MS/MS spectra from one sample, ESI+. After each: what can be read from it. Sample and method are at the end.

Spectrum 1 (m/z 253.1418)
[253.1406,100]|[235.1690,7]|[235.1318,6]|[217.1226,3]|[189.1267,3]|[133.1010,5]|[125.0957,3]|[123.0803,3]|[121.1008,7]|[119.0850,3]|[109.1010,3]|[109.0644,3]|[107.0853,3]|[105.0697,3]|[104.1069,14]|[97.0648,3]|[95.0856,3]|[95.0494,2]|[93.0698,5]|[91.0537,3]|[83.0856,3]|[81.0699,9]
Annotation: Neutral losses: H2O to 235.1318, CH2O2 + H2O to 189.1267. Small ions: 133.1010 C10H13+, 119.0850 C9H11+, 109.1010 C8H13+, 107.0853 C8H11+, 105.0697 C8H9+, 104.1069 C5H14NO+, 95.0856 C7H11+, 95.0494 C6H7O+, 93.0698 C7H9+, 91.0537 C7H7+, 83.0856 C6H11+, 81.0699 C6H9+. Possible markers: 104.1069 (choline), 91.0537 (benzyl or tropylium). No confident formula. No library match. Retention time: 2.9 min.

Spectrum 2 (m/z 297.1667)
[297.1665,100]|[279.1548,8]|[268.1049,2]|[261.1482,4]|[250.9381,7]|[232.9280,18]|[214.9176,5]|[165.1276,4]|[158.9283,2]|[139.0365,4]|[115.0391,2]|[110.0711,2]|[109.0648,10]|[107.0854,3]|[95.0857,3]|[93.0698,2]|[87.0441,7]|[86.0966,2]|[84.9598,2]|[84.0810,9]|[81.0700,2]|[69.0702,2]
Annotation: Small ions: 115.0391 C5H7O3+, 107.0854 C8H11+, 95.0857 C7H11+, 93.0698 C7H9+, 87.0441 C4H7O2+, 86.0966 C5H12N+, 84.0810 C5H10N+, 81.0700 C6H9+, 69.0702 C5H9+. Possible markers: 84.0810 (lysine or pipecolate immonium). No confident formula. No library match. Retention time: 2.9 min.

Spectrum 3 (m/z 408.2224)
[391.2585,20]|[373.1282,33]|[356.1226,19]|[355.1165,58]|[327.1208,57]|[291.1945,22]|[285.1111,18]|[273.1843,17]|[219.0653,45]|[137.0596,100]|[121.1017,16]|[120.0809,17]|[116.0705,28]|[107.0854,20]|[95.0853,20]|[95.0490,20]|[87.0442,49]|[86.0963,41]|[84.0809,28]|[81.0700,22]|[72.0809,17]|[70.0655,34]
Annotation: Small ions: 120.0809 C8H10N+, 116.0705 C5H10NO2+, 107.0854 C8H11+, 95.0853 C7H11+, 87.0442 C4H7O2+, 86.0963 C5H12N+, 84.0809 C5H10N+, 81.0700 C6H9+, 72.0809 C4H10N+, 70.0655 C4H8N+. Possible markers: 120.0809 (phenylalanine immonium), 86.0963 (leucine or isoleucine immonium), 84.0809 (lysine or pipecolate immonium). No confident formula. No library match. Retention time: 2.9 min.

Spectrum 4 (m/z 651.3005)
[619.2742,21] "C33H39N4O8+ loss of CH4O"|[510.2248,19]|[479.2019,16]|[478.1967,35] "C26H28N3O6+"|[385.1394,32] "C20H21N2O6+"|[371.1604,20] "C20H23N2O5+"|[369.1447,16] "C20H21N2O5+"|[340.1368,11]|[339.1332,48] "C19H19N2O4+"|[338.1239,51] "C16H20NO7+"|[337.1176,100] "C19H17N2O4+"|[313.1175,19] "C17H17N2O4+"|[310.1281,12] "C15H20NO6+"|[309.1230,12] "C18H17N2O3+"|[307.1639,14] "C16H23N2O4+"|[297.1233,22] "C17H17N2O3+"|[204.0652,11] "C11H10NO3+"|[174.0551,21] "C10H8NO2+"|[166.0863,93] "C9H12NO2+"|[140.0705,34] "C7H10NO2+"|[86.0964,11] "C5H12N+"|[70.0654,10] "C4H8N+"
Annotation: Likely formula C34H42N4O9 ([M+H]+, ion C34H43N4O9+). Estimated probability 0.88. Retention time: 2.9 min.

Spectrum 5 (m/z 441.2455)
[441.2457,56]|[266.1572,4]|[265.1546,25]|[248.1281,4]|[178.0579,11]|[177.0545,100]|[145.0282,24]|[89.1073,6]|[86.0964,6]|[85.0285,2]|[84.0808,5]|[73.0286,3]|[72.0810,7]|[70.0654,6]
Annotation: Small ions: 89.1073 C4H13N2+, 86.0964 C5H12N+, 84.0808 C5H10N+, 72.0810 C4H10N+, 70.0654 C4H8N+. No confident formula. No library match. Retention time: 2.9 min.

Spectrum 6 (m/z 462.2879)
[189.1117,5] "C9H17O4+"|[151.0622,5]|[150.0583,100] "C5H12NO2S+"|[134.0352,2]|[133.0316,44] "C5H9O2S+"|[125.0960,5] "C8H13O+"|[104.0528,41] "C4H10NS+"|[102.0549,6] "C4H8NO2+"|[99.0803,3]|[97.1011,4] "C7H13+"|[71.0857,3]|[61.0110,3]|[56.0499,9] "C3H6N+"
Annotation: Ion formula probably C23H44NO6S+. Estimated probability 0.72. Retention time: 2.9 min.

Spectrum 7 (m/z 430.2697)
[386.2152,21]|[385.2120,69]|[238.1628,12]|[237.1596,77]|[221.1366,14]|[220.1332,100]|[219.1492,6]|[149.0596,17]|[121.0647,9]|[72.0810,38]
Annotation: Neutral losses: C2H7N to 385.2120. Small ions: 72.0810 C4H10N+. Candidate ion formulas, none certain: C24H36N3O4+, score 0.26. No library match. Retention time: 3.0 min.

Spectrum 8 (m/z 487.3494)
[487.3495,28] "C27H48N2NaO4+ precursor"|[441.2024,6]|[294.2416,3]|[291.1340,3]|[266.1576,8]|[265.1541,41] "C14H21N2O3+"|[248.1285,4] "C14H18NO3+"|[178.0578,15]|[177.0545,100] "C10H9O3+"|[175.1188,10]|[158.0928,4]|[145.0282,16] "C9H5O2+"|[140.0682,4] "C5H11NNaO2+"|[133.0965,3]|[125.0962,3]|[116.0705,10] "C5H10NO2+"|[115.0864,4]|[89.1073,4]|[86.0963,4]|[72.0810,5] "C4H10N+"|[70.0654,11] "C4H8N+"|[60.0561,5]
Annotation: Tentatively 1,3-diaminopropane-CA, CC(CCC(=O)NCCCN)C1CCC2C3C(O)CC4CC(O)CCC4(C)C3CC(O)C12C or a related isomer (C27H48N2O4, [M+Na]+). Another ion of the same compound would help confirm this. Estimated probability 0.68. Retention time: 3.0 min.

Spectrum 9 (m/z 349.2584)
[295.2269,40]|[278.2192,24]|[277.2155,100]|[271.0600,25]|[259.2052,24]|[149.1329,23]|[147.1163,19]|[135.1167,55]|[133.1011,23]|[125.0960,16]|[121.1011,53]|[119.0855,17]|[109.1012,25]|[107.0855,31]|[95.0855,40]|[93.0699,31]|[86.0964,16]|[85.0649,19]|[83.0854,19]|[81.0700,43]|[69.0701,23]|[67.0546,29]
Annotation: Neutral losses: 3 H2O to 295.2269. Small ions: 149.1329 C11H17+, 147.1163 C11H15+, 135.1167 C10H15+, 133.1011 C10H13+, 119.0855 C9H11+, 109.1012 C8H13+, 107.0855 C8H11+, 95.0855 C7H11+, 93.0699 C7H9+, 86.0964 C5H12N+, 83.0854 C6H11+, 81.0700 C6H9+, 69.0701 C5H9+, 67.0546 C5H7+. Possible markers: 86.0964 (leucine or isoleucine immonium). No confident formula. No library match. Retention time: 3.0 min.

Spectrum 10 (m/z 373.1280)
[373.1281,7] "C20H21O7+ precursor"|[356.1203,9]|[355.1176,36] "C20H19O6+ loss of H2O"|[338.1080,3]|[337.1064,15] "C20H17O5+ loss of 2 H2O"|[328.1262,9]|[327.1222,45] "C19H19O5+ loss of CH2O2"|[309.1116,6] "C19H17O4+ loss of CH2O2 + H2O"|[295.0957,3]|[285.1111,5] "C17H17O4+ loss of C3H4O3"|[253.0859,3]|[220.0687,6]|[219.0652,45] "C12H11O4+"|[203.0703,7] "C12H11O3+"|[191.0699,12] "C11H11O3+"|[177.0546,2]|[138.0629,9]|[137.0596,100] "C8H9O2+"|[109.1009,2]|[86.0965,2]|[81.0699,3]
Annotation: Likely formula C20H20O7 ([M+H]+, ion C20H21O7+). Estimated probability 0.85. Retention time: 3.0 min.

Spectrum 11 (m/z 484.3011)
[484.3014,100] "C24H42N3O7+ precursor"|[467.2936,3]|[466.2907,11] "C24H40N3O6+ loss of H2O"|[439.2989,5]|[438.2959,14] "C23H40N3O5+ loss of CH2O2"|[421.2866,2]|[420.2846,6] "C23H38N3O4+ loss of CH2O2 + H2O"|[293.2104,2] "C18H29O3+"|[156.0768,30] "C6H10N3O2+"|[140.0681,29]|[125.0959,2] "C8H13O+"|[112.0868,4] "C5H10N3+"|[111.0745,2]|[110.0712,40] "C5H8N3+"|[109.1010,2] "C8H13+"|[95.0604,4] "C5H7N2+"|[86.0966,2] "C5H12N+"|[84.0808,3] "C5H10N+"|[83.0604,2] "C4H7N2+"|[81.0700,2] "C6H9+"|[70.0653,2] "C4H8N+"|[67.0545,2] "C5H7+"
Annotation: Ion formula probably C24H42N3O7+. Another ion of the same compound would help confirm this. Estimated probability 0.68. Retention time: 3.0 min.

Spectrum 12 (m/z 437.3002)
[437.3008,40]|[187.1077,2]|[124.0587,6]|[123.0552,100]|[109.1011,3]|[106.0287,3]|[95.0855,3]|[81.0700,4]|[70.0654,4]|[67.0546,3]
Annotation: Candidate ion formulas, none certain: C24H41N2O5+, score 0.77. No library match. Retention time: 3.0 min.

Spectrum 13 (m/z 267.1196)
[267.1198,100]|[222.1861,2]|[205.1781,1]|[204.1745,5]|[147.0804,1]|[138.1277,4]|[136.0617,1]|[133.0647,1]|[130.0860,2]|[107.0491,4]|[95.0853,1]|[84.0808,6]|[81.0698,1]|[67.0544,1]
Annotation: Small ions: 95.0853 C7H11+, 81.0698 C6H9+, 67.0544 C5H7+. No confident formula. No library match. Retention time: 3.0 min.

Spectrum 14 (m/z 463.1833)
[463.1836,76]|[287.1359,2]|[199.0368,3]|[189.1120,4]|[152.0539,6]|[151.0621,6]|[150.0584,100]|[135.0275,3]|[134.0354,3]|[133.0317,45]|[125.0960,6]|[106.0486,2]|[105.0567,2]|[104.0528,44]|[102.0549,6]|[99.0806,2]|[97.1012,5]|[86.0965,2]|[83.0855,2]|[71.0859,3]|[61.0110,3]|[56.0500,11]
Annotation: Ion formula probably C24H28N2NaO6+. Some main peaks are unassigned, so the spectrum may be mixed. Retention time: 3.0 min.

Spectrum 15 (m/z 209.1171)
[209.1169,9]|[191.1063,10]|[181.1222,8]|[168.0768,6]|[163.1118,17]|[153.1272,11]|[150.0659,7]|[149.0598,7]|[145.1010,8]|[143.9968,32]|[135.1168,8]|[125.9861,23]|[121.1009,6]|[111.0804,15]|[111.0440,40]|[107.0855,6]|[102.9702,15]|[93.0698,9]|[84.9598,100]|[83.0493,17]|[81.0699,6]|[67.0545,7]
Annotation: Ion formula probably C12H17O3+. Possibly formed in the source. Some main peaks are unassigned, so the spectrum may be mixed. Retention time: 3.0 min.

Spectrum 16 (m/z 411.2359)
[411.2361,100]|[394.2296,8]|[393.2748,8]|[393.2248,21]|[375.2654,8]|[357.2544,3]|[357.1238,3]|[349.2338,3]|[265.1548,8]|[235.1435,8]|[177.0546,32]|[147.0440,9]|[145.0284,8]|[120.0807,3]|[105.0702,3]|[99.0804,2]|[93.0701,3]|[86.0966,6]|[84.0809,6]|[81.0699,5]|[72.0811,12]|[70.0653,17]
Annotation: Neutral losses: H2O to 393.2248. Small ions: 120.0807 C8H10N+, 105.0702 C8H9+, 93.0701 C7H9+, 86.0966 C5H12N+, 84.0809 C5H10N+, 81.0699 C6H9+, 72.0811 C4H10N+, 70.0653 C4H8N+. Possible markers: 86.0966 (leucine or isoleucine immonium), 84.0809 (lysine or pipecolate immonium), 70.0653 (proline immonium). No confident formula. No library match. Retention time: 3.0 min.

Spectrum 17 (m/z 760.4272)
[595.7750,7]|[461.2402,43]|[399.7507,6]|[369.2243,11]|[362.1732,43]|[317.1496,11]|[247.1429,8]|[246.0833,6]|[219.1502,10] "C13H19N2O+"|[215.1022,46] "C9H15N2O4+"|[187.1083,68] "C8H15N2O3+"|[185.1420,5]|[184.0721,5] "C7H10N3O3+"|[177.0531,6]|[127.8538,5]|[121.0839,5]|[120.0806,100] "C8H10N+"|[110.0713,6] "C5H8N3+"|[86.0965,19] "C5H12N+"|[72.0810,12] "C4H10N+"|[70.0654,35] "C4H8N+"
Annotation: Likely formula C37H57N7O10 ([M+H]+, ion C37H58N7O10+). This scan alone may not settle the call. Estimated probability 0.84. Retention time: 3.0 min.

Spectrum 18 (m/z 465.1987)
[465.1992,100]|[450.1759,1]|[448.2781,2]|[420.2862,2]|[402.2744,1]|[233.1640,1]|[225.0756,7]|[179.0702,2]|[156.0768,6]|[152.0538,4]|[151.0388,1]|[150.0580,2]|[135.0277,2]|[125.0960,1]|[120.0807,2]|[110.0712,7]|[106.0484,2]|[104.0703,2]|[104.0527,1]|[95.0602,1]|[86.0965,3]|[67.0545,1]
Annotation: The ion is C24H30N2NaO6+. Another ion of the same compound would help confirm this. Retention time: 3.0 min.

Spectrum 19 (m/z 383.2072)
[383.2050,100] "C21H27N4O3+ precursor"|[366.1967,1]|[365.1956,9] "C21H25N4O2+ loss of H2O"|[347.1849,1] "C21H23N4O+ loss of 2 H2O"|[329.1430,1]|[323.0918,1]|[311.1443,1]|[259.0853,1]|[229.0737,3] "C13H11NO3+•"|[197.0788,2] "C8H11N3O3+•"|[140.0684,6] "C5H8N4O+•"|[116.0707,1] "C5H10NO2+"|[95.0857,1] "C7H11+"|[91.9267,1]|[86.0964,4] "C5H12N+"|[84.0809,2] "C5H10N+"|[81.0699,1] "C6H9+"|[79.0545,1] "C6H7+"|[72.0810,2] "C4H10N+"|[70.0655,4] "C4H8N+"|[69.0704,1] "C5H9+"|[67.0547,1] "C5H7+"
Annotation: Ion formula probably C21H27N4O3+. Estimated probability 0.53. Retention time: 3.0 min.

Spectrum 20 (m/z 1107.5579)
[457.3683,24] "C30H49O3+"|[439.3566,71] "C30H47O2+"|[422.3487,23]|[421.3457,69] "C30H45O+"|[215.1791,20] "C16H23+"|[203.1795,24] "C15H23+"|[201.1635,28] "C15H21+"|[189.1636,25] "C14H21+"|[163.0601,35] "C6H11O5+"|[149.1323,29] "C11H17+"|[145.0494,56] "C6H9O4+"|[141.0181,100] "C6H5O4+"|[135.1166,22] "C10H15+"|[127.0389,37] "C6H7O3+"|[121.1013,20]|[115.0391,25] "C5H7O3+"|[109.1012,30] "C8H13+"|[97.0284,77] "C5H5O2+"|[95.0854,33] "C7H11+"|[91.0389,30] "C3H7O3+"|[85.0285,82] "C4H5O2+"|[73.0287,22] "C3H5O2+"
Annotation: Tentatively CC1(C)CC2C3=CCC4C5(C)CCC(OC6OC(C(=O)O)C(O)C(O)C6OC6OC(CO)C(O)C(O)C6OC6OC(CO)C(O)C(O)C6O)C(C)(CO)C5CCC4(C)C3(C)CCC2(C)C(OC2OCC(O)C(O)C2O)C1O or a related isomer (C53H86O24, [M+H]+). Likely class: Prenol lipids. Estimated probability 0.53. Retention time: 3.0 min.
Possible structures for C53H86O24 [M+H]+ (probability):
Soyasaponin A2, CC1(C)CC2C3=CCC4C5(C)CCC(OC6OC(C(=O)O)C(O)C(O)C6OC6OC(CO)C(O)C(O)C6O)C(C)(CO)C5CCC4(C)C3(C)CCC2(C)C(OC2OCC(O)C(OC3OC(CO)C(O)C(O)C3O)C2O)C1O: 30%
CC1(C)CC2C3=CCC4C5(C)CCC(OC6OC(C(=O)O)C(O)C(O)C6OC6OC(CO)C(O)C(O)C6O)C(C)(CO)C5CCC4(C)C3(C)CCC2(C)C(OC2OCC(O)C(O)C2OC2OC(CO)C(O)C(O)C2O)C1O: 12%
CC1(C)CC2C3=CCC4C5(C)CCC(OC6OC(C(=O)O)C(O)C(O)C6OC6OC(CO)C(O)C(O)C6OC6OC(CO)C(O)C(O)C6O)C(C)(CO)C5CCC4(C)C3(C)CCC2(C)C(OC2OCC(O)C(O)C2O)C1O: 6%
CC1(C)CC(O)C2(CO)C(O)CC3(C)C(=CCC4C5(C)CCC(OC6OC(C(=O)O)C(O)C(OC7OCC(O)C(O)C7OC7OC(CO)C(O)C(O)C7O)C6OC6OC(CO)C(O)C(O)C6O)C(C)(C)C5CCC43C)C2C1: 6%
none of these: 46%

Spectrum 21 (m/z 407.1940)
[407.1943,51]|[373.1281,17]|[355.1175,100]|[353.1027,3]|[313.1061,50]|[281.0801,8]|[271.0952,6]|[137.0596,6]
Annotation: The ion is C22H28N2NaO4+. Another ion of the same compound would help confirm this. Some main peaks are unassigned, so the spectrum may be mixed. Retention time: 3.0 min.

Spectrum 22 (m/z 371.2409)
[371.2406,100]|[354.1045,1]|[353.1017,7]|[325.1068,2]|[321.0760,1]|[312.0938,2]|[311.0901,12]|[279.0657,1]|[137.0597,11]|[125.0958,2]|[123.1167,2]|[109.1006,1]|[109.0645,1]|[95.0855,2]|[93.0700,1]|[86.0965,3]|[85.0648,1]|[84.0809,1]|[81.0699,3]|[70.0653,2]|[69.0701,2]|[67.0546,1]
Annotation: Small ions: 123.1167 C9H15+, 109.1006 C8H13+, 95.0855 C7H11+, 93.0700 C7H9+, 86.0965 C5H12N+, 84.0809 C5H10N+, 81.0699 C6H9+, 70.0653 C4H8N+, 69.0701 C5H9+, 67.0546 C5H7+. Possible markers: 86.0965 (leucine or isoleucine immonium), 70.0653 (proline immonium). No confident formula. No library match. Retention time: 3.0 min.

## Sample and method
Organism: Mus musculus
Mass spectrometer: Q Exactive
Run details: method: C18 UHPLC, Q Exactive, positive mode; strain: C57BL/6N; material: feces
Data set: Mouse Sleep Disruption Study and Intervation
